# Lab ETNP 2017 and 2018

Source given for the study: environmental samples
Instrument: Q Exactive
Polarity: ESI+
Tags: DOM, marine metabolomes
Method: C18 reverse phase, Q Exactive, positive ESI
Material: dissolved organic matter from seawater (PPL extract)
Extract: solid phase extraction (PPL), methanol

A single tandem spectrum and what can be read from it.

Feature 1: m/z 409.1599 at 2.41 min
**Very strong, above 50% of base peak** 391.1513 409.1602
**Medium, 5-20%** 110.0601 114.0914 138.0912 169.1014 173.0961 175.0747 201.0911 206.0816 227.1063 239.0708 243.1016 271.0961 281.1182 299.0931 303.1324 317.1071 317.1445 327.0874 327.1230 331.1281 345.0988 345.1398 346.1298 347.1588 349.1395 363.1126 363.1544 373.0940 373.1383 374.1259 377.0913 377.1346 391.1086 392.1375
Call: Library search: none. No confident formula. Mass differences fit CH4O to 377.1346, 2 H2O to 373.1383, CH2O2 to 363.1544, C2H4O2 to 349.1395. By mass alone: 169.1014 C13H13+, 138.0912 C8H12NO+, 114.0914 C6H12NO+, 110.0601 C6H8NO+.
